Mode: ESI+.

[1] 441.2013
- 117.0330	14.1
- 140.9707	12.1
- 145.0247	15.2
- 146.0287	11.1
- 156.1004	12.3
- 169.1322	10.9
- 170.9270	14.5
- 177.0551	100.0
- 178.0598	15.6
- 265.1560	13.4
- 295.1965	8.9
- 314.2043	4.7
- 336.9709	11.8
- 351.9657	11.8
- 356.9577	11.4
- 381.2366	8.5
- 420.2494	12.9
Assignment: Tentatively Diferuloyl putrescine, COc1cc(C=CC(=O)NCCCCNC(=O)C=Cc2ccc(O)c(OC)c2)ccc1O (C24H28N2O6, [M+H]+). Likely class: Cinnamic acids and derivatives. Retention 3.8 min.
Annotated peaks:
- 117.0330 C8H5O+
- 145.0247 C4H5N2O4+
- 156.1004 C8H14NO2+
- 169.1322 C9H17N2O+
- 177.0551 C10H9O3+
Ranked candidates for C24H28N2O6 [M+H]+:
- Diferuloyl putrescine, COc1cc(C=CC(=O)NCCCCNC(=O)C=Cc2ccc(O)c(OC)c2)ccc1O, p=0.54
- COc1ccc(C=CC(=O)NCCCCNC(=O)C=Cc2ccc(OC)c(O)c2)cc1O, p=0.03
- other, p=0.43

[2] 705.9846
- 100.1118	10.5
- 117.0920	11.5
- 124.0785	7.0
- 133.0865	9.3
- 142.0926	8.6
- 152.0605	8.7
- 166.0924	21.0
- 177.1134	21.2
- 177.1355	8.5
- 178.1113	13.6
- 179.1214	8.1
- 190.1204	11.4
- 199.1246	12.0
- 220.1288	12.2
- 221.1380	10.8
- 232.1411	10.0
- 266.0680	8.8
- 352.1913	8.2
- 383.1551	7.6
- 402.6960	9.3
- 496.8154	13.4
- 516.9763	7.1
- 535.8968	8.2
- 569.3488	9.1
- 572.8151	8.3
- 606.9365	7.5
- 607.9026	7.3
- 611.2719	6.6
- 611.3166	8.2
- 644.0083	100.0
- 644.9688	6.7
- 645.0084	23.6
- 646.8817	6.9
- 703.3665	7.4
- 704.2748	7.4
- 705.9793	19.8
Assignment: By mass alone: 117.0920 C6H13O2+, 100.1118 C6H14N+. No confident formula. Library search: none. Retention 4.4 min.

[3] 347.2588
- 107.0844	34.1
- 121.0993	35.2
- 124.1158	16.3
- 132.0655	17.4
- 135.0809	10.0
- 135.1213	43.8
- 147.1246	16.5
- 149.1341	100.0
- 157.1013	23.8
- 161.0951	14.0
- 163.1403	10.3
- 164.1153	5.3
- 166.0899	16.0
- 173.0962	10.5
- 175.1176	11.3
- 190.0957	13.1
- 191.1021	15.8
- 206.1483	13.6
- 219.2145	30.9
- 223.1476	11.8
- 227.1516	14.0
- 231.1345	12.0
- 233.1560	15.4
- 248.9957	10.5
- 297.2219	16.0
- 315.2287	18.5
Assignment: Best ion formula, uncertain: C22H35O3+. A better scan would help confirm this. Some main peaks are unassigned, so the spectrum may be mixed. Retention 7.8 min.

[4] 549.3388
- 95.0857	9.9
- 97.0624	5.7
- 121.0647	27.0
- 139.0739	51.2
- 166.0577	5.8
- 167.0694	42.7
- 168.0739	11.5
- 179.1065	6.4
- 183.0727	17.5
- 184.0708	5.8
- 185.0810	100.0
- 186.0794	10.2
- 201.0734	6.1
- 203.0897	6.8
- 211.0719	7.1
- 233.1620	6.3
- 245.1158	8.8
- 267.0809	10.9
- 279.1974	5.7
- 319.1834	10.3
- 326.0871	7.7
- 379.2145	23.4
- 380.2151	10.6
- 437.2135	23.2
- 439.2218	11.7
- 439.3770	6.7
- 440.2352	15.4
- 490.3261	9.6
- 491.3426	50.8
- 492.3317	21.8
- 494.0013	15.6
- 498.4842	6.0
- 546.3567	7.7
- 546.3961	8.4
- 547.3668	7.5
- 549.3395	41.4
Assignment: By mass alone: 95.0857 C7H11+. No confident formula. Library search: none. Retention 8.2 min.

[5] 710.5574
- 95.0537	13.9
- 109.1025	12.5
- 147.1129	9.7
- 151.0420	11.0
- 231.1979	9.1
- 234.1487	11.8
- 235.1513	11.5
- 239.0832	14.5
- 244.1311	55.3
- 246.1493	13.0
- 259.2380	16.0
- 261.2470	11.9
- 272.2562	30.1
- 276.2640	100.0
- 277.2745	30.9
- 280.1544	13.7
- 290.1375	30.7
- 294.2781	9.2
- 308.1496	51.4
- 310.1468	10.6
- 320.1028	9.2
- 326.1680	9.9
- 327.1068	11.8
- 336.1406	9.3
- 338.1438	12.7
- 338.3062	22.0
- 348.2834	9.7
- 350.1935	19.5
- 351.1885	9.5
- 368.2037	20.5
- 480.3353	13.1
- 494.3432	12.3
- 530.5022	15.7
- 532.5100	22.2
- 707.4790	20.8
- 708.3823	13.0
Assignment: Best ion formula, uncertain: C41H76NO8+. Retention 8.8 min.
Annotated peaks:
- 234.1487 C14H20NO2+
- 239.0832 C19H11+
- 244.1311 C15H18NO2+
- 246.1493 C15H20NO2+
- 272.2562 C16H34NO2+
- 280.1544 C15H22NO4+
- 290.1375 C16H20NO4+
- 294.2781 C19H36NO+
- 308.1496 C16H22NO5+
- 310.1468 C12H24NO8+
- 327.1068 C15H19O8+
- 336.1406 C17H22NO6+
- 338.3062 C21H40NO2+
- 350.1935 C19H28NO5+
- 368.2037 C19H30NO6+
- 494.3432 C28H48NO6+
- 532.5100 C35H66NO2+

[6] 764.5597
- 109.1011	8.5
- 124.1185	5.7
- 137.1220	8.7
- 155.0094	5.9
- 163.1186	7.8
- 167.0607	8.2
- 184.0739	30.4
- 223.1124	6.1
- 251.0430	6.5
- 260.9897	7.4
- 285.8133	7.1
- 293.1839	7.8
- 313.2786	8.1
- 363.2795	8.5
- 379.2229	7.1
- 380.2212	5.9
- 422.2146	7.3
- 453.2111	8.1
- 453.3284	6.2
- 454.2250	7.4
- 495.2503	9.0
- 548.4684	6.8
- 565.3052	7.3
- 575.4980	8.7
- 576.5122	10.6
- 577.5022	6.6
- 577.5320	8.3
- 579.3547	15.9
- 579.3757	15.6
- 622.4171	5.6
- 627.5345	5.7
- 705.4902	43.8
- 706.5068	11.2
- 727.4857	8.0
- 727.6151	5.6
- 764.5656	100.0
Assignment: Mass differences fit C3H9N to 705.4902. By mass alone: 109.1011 C8H13+. No confident formula. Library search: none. Retention 9.1 min.

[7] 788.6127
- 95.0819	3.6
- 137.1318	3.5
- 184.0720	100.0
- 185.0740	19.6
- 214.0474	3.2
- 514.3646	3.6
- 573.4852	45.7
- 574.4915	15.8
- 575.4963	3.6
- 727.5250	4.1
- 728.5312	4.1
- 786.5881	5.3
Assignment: Likely formula C44H86NO8P ([M+H]+, ion C44H87NO8P+). Likely class: Glycerophospholipids. Retention 9.1 min.
Annotated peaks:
- 184.0720 C5H15NO4P+

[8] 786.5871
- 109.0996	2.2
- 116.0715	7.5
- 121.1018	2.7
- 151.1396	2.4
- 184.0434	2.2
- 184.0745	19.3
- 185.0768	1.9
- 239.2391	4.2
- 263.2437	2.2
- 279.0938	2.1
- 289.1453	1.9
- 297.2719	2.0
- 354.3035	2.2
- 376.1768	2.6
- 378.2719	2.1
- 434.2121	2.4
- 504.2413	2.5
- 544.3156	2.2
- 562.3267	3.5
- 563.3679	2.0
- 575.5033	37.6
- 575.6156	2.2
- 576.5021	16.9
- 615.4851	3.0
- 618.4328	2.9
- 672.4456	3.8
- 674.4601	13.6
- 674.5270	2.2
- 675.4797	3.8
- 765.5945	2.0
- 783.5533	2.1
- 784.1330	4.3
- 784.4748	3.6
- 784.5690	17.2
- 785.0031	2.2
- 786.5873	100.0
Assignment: By mass alone: 121.1018 C9H13+, 116.0715 C5H10NO2+. No confident formula. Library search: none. Retention 10.0 min.

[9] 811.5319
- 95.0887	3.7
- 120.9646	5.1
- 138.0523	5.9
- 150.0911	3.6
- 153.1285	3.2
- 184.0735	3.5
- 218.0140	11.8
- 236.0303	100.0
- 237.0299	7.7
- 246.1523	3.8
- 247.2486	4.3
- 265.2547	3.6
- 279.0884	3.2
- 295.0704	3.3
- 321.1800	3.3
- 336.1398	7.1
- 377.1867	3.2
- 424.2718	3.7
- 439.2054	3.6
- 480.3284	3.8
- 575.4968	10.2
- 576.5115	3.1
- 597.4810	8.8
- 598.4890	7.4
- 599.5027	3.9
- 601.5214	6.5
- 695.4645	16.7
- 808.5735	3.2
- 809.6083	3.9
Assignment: Tentatively the lipid PS 36:2 (C42H78NO10P, [M+Na]+). What was isolated is the M+1 isotope of that ion. Retention 10.0 min.

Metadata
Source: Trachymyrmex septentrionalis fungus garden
Mass spectrometer: maXis
Preparation in this study: Fungus garden extracted with DCM:MeOH 2:1; UPLC on Kinetex 1.7 um C18 column (50x2.1 mm) with maXis Q-TOF (Bruker) ESI MS/MS.
Extract: DCM:MeOH 2:1
Material: fungus garden
Method: C18 UHPLC, maXis Q-TOF ESI
Study: 20180213 NSF FGA metadata MassIVE
